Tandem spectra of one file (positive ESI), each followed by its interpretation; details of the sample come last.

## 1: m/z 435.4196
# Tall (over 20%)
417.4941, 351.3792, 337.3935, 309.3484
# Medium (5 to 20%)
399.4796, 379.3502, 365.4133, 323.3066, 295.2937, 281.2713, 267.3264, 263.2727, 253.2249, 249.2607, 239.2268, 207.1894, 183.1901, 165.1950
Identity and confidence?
Composition C29H55O2+; not identified further. A better scan would help confirm this. Much of the strong signal is not assigned to this ion. It comes off at 52.4 min.

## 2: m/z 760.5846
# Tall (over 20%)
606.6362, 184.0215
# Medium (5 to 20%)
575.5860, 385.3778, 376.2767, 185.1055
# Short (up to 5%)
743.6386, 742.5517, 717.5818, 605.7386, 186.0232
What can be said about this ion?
Best ion formula, uncertain: C42H83NO8P+. It comes off at 53.5 min.

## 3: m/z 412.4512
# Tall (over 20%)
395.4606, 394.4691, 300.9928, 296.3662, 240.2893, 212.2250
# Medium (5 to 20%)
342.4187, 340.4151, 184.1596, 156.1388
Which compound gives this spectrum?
Best ion formula, uncertain: C27H58NO+. A better scan would help confirm this. It comes off at 53.9 min.

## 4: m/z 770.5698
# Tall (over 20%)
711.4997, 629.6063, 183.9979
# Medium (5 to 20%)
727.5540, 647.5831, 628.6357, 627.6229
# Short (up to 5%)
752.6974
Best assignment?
Best ion formula, uncertain: C43H81NO8P+. Much of the strong signal is not assigned to this ion. It comes off at 54.6 min.

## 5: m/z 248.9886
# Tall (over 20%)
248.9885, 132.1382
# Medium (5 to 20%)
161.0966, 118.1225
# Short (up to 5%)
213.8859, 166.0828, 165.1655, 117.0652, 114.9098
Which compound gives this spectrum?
No annotation. It comes off at 55.5 min.

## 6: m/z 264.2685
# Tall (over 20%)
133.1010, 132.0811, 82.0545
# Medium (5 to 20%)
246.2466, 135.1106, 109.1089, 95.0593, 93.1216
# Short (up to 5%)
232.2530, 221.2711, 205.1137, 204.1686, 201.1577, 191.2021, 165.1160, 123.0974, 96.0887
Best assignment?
Best ion formula, uncertain: C18H34N+. It comes off at 55.8 min.

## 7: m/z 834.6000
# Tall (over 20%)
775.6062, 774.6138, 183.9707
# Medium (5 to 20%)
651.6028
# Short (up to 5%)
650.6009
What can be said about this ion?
Best ion formula, uncertain: C48H85NO8P+. A better scan would help confirm this. Much of the strong signal is not assigned to this ion. It comes off at 57.7 min.

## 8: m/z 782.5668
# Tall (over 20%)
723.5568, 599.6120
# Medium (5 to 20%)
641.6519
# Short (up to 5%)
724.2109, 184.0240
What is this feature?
Tentatively the lipid PC 34:1 (C42H82NO8P, [M+Na]+). Confidence 0.51. It comes off at 57.9 min.

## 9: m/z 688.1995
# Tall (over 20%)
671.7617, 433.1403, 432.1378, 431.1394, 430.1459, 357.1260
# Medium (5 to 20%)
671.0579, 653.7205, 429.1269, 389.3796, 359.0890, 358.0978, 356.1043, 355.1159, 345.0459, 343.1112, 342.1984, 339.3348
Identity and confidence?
Candidate ion formulas, none certain: C34H35NNaO13+ 0.10. It comes off at 61.2 min.

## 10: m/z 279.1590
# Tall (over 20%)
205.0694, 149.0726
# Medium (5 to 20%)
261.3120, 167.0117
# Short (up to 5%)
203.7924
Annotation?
Composition C16H23O4+; not identified further. A better scan would help confirm this. Much of the strong signal is not assigned to this ion. It comes off at 63.2 min.

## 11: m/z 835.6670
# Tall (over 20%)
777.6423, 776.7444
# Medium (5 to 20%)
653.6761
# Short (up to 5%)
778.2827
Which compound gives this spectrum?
[M+Na]+ of SM 42:2;O2, C47H93N2O6P. A better scan would help confirm this. Confidence 0.91. It comes off at 64.0 min.

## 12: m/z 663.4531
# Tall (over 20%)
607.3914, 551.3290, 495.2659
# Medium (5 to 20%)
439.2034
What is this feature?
Likely Tris(2,4-di-tert-butylphenyl)phosphate, CC(C)(C)c1ccc(OP(=O)(Oc2ccc(C(C)(C)C)cc2C(C)(C)C)Oc2ccc(C(C)(C)C)cc2C(C)(C)C)c(C(C)(C)C)c1 (C42H63O4P, [M+H]+). Likely class: Organic phosphoric acids and derivatives. Confidence 0.80. It comes off at 64.8 min.
Chance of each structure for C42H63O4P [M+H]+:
- Tris(2,4-di-tert-butylphenyl)phosphate, CC(C)(C)c1ccc(OP(=O)(Oc2ccc(C(C)(C)C)cc2C(C)(C)C)Oc2ccc(C(C)(C)C)cc2C(C)(C)C)c(C(C)(C)C)c1: 80%
- tris(3,5-ditert-butylphenyl) phosphate, CC(C)(C)c1cc(OP(=O)(Oc2cc(C(C)(C)C)cc(C(C)(C)C)c2)Oc2cc(C(C)(C)C)cc(C(C)(C)C)c2)cc(C(C)(C)C)c1: 4%
- none of these: 16%

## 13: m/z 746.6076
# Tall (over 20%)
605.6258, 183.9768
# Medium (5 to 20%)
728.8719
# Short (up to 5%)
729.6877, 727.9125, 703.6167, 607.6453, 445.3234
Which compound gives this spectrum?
Candidate ion formulas, none certain: C42H85NO7P+ 0.30. It comes off at 68.1 min.

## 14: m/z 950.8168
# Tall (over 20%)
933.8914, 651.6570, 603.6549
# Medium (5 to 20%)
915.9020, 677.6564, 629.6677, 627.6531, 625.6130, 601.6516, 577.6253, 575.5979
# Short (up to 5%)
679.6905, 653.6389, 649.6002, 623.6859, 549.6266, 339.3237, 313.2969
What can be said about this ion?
Best ion formula, uncertain: C61H108NO6+. A better scan would help confirm this. Much of the strong signal is not assigned to this ion. It comes off at 70.7 min.

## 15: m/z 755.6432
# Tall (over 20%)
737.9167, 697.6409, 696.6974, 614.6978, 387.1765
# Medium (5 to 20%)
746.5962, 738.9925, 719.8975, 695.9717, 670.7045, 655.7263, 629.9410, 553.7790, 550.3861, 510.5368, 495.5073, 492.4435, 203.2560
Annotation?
Best ion formula, uncertain: C44H88N2O5P+. A better scan would help confirm this. It comes off at 72.0 min.

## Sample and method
Sample origin: Homo sapiens
Mass spectrometer: LTQ Orbitrap Velos
Method: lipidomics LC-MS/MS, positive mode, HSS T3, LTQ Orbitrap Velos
Material: primary lung fibroblasts
Time: 12 h
Treatment: icMERS-CoV infection
Data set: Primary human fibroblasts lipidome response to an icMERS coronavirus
